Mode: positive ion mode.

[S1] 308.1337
55.0547 (13, C4H7+), 69.0338 (93, C4H5O+), 70.0654 (27), 72.0811 (15), 81.0337 (21, C5H5O+), 83.0493 (38, C5H7O+), 84.0808 (25), 85.0285 (30, C4H5O2+), 87.0442 (15, C4H7O2+), 97.0284 (16, C5H5O2+), 99.0440 (24, C5H7O2+), 101.0597 (15, C5H9O2+), 109.0284 (26, C6H5O2+ (loss of C6H17NO6)), 111.0441 (57, C6H7O2+ (loss of C6H15NO6)), 114.1026 (47), 125.0233 (29, C6H5O3+ (loss of C6H17NO5)), 127.0389 (60, C6H7O3+ (loss of C6H15NO5)), 129.0546 (100, C6H9O3+ (loss of C6H13NO5)), 137.0948 (34), 147.0652 (41, C6H11O4+ (loss of C6H11NO4)), 152.0703 (16, C8H10NO2+ (loss of C4H12O6)), 165.0758 (72, C6H13O5+ (loss of C6H9NO3)), 175.0601 (29, C7H11O5+ (loss of C5H11NO3)), 186.0582 (15), 193.0706 (19, C7H13O6+ (loss of C5H9NO2)), 263.1498 (21), 284.9556 (14), 291.0780 (18)
Ion formula probably C12H22NO8+. RT = 0.5 min

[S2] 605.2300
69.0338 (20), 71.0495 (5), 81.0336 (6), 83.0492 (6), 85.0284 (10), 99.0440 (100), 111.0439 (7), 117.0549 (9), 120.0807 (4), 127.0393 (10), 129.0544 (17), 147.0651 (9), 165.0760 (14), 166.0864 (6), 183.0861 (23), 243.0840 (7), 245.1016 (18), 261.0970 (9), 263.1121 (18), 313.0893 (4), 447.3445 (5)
Fragments with one fitting formula: 117.0549 C5H9O3+, 85.0284 C4H5O2+. RT = 0.5 min

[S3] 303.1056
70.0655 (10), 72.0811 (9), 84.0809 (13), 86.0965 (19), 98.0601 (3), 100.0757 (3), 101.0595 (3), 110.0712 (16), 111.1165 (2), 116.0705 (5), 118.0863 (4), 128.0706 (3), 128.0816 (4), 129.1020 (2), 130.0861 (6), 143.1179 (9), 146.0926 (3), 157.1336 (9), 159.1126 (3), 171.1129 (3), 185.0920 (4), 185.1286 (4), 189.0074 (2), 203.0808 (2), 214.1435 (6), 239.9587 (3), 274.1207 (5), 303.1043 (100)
Fragments with one fitting formula: 118.0863 C5H12NO2+, 116.0705 C5H10NO2+, 111.1165 C8H15+, 86.0965 C5H12N+, 84.0809 C5H10N+, 72.0811 C4H10N+, 70.0655 C4H8N+. Often a marker: 86.0965 (leucine or isoleucine immonium), 84.0809 (lysine or pipecolate immonium), 70.0655 (proline immonium); isomers are possible. RT = 0.5 min

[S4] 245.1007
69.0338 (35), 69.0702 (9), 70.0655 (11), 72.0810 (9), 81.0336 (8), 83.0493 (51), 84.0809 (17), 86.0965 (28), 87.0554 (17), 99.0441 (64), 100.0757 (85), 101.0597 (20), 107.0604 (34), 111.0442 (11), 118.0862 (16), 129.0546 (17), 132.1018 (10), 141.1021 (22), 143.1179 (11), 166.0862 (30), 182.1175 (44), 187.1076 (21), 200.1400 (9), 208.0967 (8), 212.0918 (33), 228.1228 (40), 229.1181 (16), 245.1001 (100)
Precursor loses C6H10O4 to 99.0441. Fragments with one fitting formula: 107.0604 C6H7N2+, 87.0554 C3H7N2O+, 86.0965 C5H12N+, 84.0809 C5H10N+, 72.0810 C4H10N+, 70.0655 C4H8N+, 69.0702 C5H9+. Often a marker: 86.0965 (leucine or isoleucine immonium), 84.0809 (lysine or pipecolate immonium); isomers are possible. RT = 0.6 min

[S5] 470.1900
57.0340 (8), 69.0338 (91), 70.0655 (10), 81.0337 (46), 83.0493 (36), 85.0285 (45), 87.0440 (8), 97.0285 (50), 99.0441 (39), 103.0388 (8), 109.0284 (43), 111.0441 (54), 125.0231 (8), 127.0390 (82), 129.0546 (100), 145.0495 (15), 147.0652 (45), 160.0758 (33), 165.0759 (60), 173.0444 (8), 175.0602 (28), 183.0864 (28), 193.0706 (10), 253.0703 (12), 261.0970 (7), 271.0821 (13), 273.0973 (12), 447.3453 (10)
Fragments with one fitting formula: 103.0388 C4H7O3+, 87.0440 C4H7O2+, 85.0285 C4H5O2+, 70.0655 C4H8N+, 57.0340 C3H5O+. RT = 0.5 min

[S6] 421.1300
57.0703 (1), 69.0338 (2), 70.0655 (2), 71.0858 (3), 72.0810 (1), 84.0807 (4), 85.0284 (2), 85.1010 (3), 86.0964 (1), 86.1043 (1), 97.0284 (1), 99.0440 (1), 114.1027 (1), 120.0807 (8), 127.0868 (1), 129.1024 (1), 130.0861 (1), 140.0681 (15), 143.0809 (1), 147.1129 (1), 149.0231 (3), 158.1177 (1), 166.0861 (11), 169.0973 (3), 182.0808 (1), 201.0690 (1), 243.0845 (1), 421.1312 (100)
Tentative formulas, best first: C25H17N4O3+ (97% of fragment height). Fragments with one fitting formula: 143.0809 C6H11N2O2+, 120.0807 C8H10N+, 86.0964 C5H12N+, 85.1010 C6H13+, 85.0284 C4H5O2+, 84.0807 C5H10N+, 72.0810 C4H10N+, 71.0858 C5H11+, 70.0655 C4H8N+, 57.0703 C4H9+. Often a marker: 120.0807 (phenylalanine immonium), 84.0807 (lysine or pipecolate immonium); isomers are possible. RT = 0.5 min

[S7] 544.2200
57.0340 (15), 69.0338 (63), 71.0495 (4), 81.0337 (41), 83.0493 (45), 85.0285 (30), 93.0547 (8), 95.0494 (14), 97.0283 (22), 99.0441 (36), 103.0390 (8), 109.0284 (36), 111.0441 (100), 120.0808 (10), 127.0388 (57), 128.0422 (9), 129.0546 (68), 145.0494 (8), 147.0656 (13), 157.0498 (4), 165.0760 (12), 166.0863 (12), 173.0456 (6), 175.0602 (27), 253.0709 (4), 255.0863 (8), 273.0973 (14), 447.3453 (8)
Tentative formulas, best first: C25H38NO10S+ (94% of fragment height); C28H34NO10+ (94% of fragment height). Fragments with one fitting formula: 120.0808 C8H10N+, 103.0390 C4H7O3+, 93.0547 C3H9O3+, 85.0285 C4H5O2+, 57.0340 C3H5O+. RT = 0.5 min

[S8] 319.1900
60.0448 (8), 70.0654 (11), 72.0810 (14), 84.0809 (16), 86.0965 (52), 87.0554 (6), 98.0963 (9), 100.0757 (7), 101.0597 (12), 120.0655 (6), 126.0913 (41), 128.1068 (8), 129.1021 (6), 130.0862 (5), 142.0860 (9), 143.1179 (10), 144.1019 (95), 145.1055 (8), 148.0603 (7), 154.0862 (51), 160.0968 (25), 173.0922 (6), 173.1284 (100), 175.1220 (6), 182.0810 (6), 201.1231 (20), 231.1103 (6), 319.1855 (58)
Fragments with one fitting formula: 98.0963 C6H12N+, 87.0554 C3H7N2O+, 86.0965 C5H12N+, 84.0809 C5H10N+, 72.0810 C4H10N+, 70.0654 C4H8N+, 60.0448 C2H6NO+. Often a marker: 86.0965 (leucine or isoleucine immonium), 84.0809 (lysine or pipecolate immonium); isomers are possible. RT = 0.5 min

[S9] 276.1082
69.0337 (7, C4H5O+), 70.0654 (8, C4H8N+), 72.0812 (6, C4H10N+), 81.0335 (6, C5H5O+ (loss of C6H13NO6)), 83.0493 (10, C5H7O+ (loss of C6H11NO6)), 84.0446 (7, C4H6NO+ (loss of C7H12O6)), 84.0809 (18, C5H10N+ (loss of C6H8O7)), 85.0284 (5, C4H5O2+ (loss of C7H13NO5)), 86.0965 (7, C5H12N+ (loss of C6H6O7)), 98.0599 (7, C5H8NO+ (loss of C6H10O6)), 99.0439 (5, C5H7O2+ (loss of C6H11NO5)), 100.0759 (8, C5H10NO+ (loss of C6H8O6)), 101.0596 (8, C5H9O2+ (loss of C6H9NO5)), 111.0440 (11, C6H7O2+ (loss of C5H11NO5)), 112.0756 (6, C6H10NO+ (loss of C5H8O6)), 118.0863 (6, C5H12NO2+ (loss of C6H6O5)), 126.0550 (22, C6H8NO2+ (loss of C5H10O5)), 126.0914 (7, C7H12NO+ (loss of C4H6O6)), 129.0548 (6, C6H9O3+ (loss of C5H9NO4)), 130.0863 (8, C6H12NO2+ (loss of C5H6O5)), 138.0549 (100, C7H8NO2+ (loss of C4H10O5)), 139.0584 (7), 144.0655 (19, C6H10NO3+ (loss of C5H8O4)), 152.0706 (6, C8H10NO2+ (loss of C3H8O5)), 168.0656 (19, C8H10NO3+ (loss of C3H8O4)), 173.1285 (9), 186.0757 (13, C8H12NO4+ (loss of C3H6O3)), 235.1688 (9)
Likely N-Acetylmuramic Acid, CC(=O)NC1C(O)OC(CO)C(O)C1OC(C)C(=O)O (C11H19NO8, [M+H-H2O]+). Likely class: Organooxygen compounds. RT = 0.6 min.
Ranked candidates: 0.70 N-Acetylmuramic Acid, CC(=O)NC1C(O)OC(CO)C(O)C1OC(C)C(=O)O as [M+H-H2O]+; 0.13 CC(O)=NC1C2OCC(O2)C(O)C1OC(C)C(=O)O as [M+H]+; 0.17 something else

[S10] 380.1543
57.0339 (21, C3H5O+), 69.0338 (35, C4H5O+), 70.0655 (12), 72.0809 (12), 75.0444 (20, C3H7O2+), 81.0336 (54, C5H5O+), 83.0492 (20, C5H7O+), 84.0808 (13), 85.0285 (34, C4H5O2+), 93.0546 (53, C3H9O3+), 97.0284 (100, C5H5O2+), 99.0439 (26, C5H7O2+), 103.0390 (22, C4H7O3+), 109.0284 (29, C6H5O2+), 111.0441 (40, C6H7O2+), 127.0389 (48, C6H7O3+), 129.0545 (32, C6H9O3+), 145.0495 (13, C6H9O4+), 171.0651 (63, C8H11O4+), 183.0651 (13, C9H11O4+ (loss of C6H15NO6)), 189.0755 (28, C8H13O5+ (loss of C7H13NO5)), 201.0754 (38, C9H13O5+ (loss of C6H13NO5)), 237.0972 (24, C9H17O7+ (loss of C6H9NO3)), 241.0703 (17), 265.0917 (11, C10H17O8+ (loss of C5H9NO2)), 309.1844 (12), 327.1944 (16), 363.2159 (12)
C15H26NO10+; most likely C15H22O10 as [M+NH4]+. No structure assigned. RT = 0.5 min

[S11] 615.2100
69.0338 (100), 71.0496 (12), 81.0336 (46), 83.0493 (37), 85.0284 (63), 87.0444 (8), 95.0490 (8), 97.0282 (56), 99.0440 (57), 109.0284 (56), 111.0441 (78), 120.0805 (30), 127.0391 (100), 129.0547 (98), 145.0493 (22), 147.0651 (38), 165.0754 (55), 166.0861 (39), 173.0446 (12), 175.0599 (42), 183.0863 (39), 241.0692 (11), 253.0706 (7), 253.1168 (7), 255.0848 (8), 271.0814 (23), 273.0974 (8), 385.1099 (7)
Fragments with one fitting formula: 120.0805 C8H10N+, 87.0444 C4H7O2+, 85.0284 C4H5O2+, 71.0496 C4H7O+. Often a marker: 120.0805 (phenylalanine immonium); isomers are possible. RT = 0.6 min

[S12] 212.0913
55.0547 (28, C4H7+ (loss of C6H7NO4)), 70.0654 (24, C4H8N+ (loss of C6H6O4)), 72.0810 (10, C4H10N+ (loss of C6H4O4)), 83.0493 (12, C5H7O+ (loss of C5H7NO3)), 83.0855 (10, C6H11+ (loss of C4H3NO4)), 84.0808 (26, C5H10N+ (loss of C5H4O4)), 86.0964 (10), 101.0597 (51, C5H9O2+ (loss of C5H5NO2)), 105.0337 (8, C7H5O+ (loss of C3H9NO3)), 110.0599 (17, C6H8NO+ (loss of C4H6O3)), 111.0633 (17), 112.0392 (57, C5H6NO2+ (loss of C5H8O2)), 120.0807 (14, C8H10N+ (loss of C2H4O4)), 126.0912 (15, C7H12NO+ (loss of C3H2O3)), 136.0756 (8, C8H10NO+ (loss of C2H4O3)), 149.0594 (11, C9H9O2+ (loss of CH5NO2)), 151.0866 (10), 152.0708 (21, C8H10NO2+ (loss of C2H4O2)), 166.0856 (8, C9H12NO2+ (loss of CH2O2)), 167.0816 (15), 167.1176 (18), 183.0709 (24), 183.1130 (20), 184.1191 (8), 189.0070 (17), 195.0777 (9), 195.1124 (15), 212.0910 (100, C10H14NO4+ (precursor))
Ion formula probably C10H14NO4+. RT = 0.5 min

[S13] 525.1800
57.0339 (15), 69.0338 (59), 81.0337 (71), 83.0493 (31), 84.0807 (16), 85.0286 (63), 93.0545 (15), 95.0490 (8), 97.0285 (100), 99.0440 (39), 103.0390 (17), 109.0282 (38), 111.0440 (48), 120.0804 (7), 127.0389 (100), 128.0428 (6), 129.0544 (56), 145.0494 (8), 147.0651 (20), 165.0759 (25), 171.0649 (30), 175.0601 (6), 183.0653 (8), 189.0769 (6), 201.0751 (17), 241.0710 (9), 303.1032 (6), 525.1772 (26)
Precursor loses C12H20O10 to 201.0751. Fragments with one fitting formula: 120.0804 C8H10N+, 103.0390 C4H7O3+, 93.0545 C3H9O3+, 85.0286 C4H5O2+, 84.0807 C5H10N+, 57.0339 C3H5O+. Often a marker: 84.0807 (lysine or pipecolate immonium); isomers are possible. RT = 0.5 min

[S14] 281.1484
55.0547 (24, C4H7+), 59.0496 (4, C3H7O+), 69.0338 (10, C4H5O+), 70.0654 (6, C4H8N+), 71.0494 (5, C4H7O+), 83.0493 (13, C5H7O+ (loss of C9H14N2O3)), 84.0809 (3, C5H10N+ (loss of C9H11NO4)), 99.0440 (52, C5H7O2+ (loss of C9H14N2O2)), 100.0473 (3), 101.0597 (47, C5H9O2+ (loss of C9H12N2O2)), 111.0439 (4, C6H7O2+ (loss of C8H14N2O2)), 120.0806 (3, C8H10N+ (loss of C6H11NO4)), 123.0792 (3), 129.0545 (8, C6H9O3+ (loss of C8H12N2O)), 135.0915 (17, C8H11N2+ (loss of C6H10O4)), 138.0911 (5, C8H12NO+ (loss of C6H9NO3)), 147.0652 (3, C6H11O4+ (loss of C8H10N2)), 156.1019 (7, C8H14NO2+ (loss of C6H7NO2)), 163.0866 (29, C9H11N2O+ (loss of C5H10O3)), 165.0756 (4), 174.0873 (7), 179.1179 (3, C10H15N2O+ (loss of C4H6O3)), 181.0966 (35, C9H13N2O2+ (loss of C5H8O2)), 182.0995 (4), 219.0514 (3), 237.1600 (3, C13H21N2O2+ (loss of CO2)), 245.1016 (4), 281.1490 (100, C14H21N2O4+ (precursor))
C14H21N2O4+; most likely C14H20N2O4 as [M+H]+. No structure assigned. RT = 0.6 min

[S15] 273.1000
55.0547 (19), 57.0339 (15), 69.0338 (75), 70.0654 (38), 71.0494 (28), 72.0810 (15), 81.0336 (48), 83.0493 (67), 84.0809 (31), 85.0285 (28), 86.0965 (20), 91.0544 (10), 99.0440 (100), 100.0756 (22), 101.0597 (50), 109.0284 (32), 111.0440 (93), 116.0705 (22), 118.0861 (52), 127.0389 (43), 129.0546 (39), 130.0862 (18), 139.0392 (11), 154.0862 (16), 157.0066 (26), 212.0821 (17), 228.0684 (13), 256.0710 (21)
Tentative formulas, best first: C11H18N2O4P+ (96% of fragment height); C10H17N4O3S+ (96% of fragment height); C12H18ClN2O3+ (92% of fragment height). If right, neutral C11H17N2O4P, [M+H]+. Assuming C11H18N2O4P+: peaks explained: 100.0756 C5H10NO+, 91.0544 C7H7+, 86.0965 C5H12N+, 84.0809 C5H10N+, 83.0493 C5H7O+, 81.0336 C5H5O+, 72.0810 C4H10N+, 71.0494 C4H7O+, 70.0654 C4H8N+, 69.0338 C4H5O+, 57.0339 C3H5O+, 55.0547 C4H7+. RT = 0.5 min

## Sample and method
Source: Rattus norvegicus
Acquired on: Q Exactive
Material: feces
Project: ONR RatStudy
Tags: Sleep Deprivation
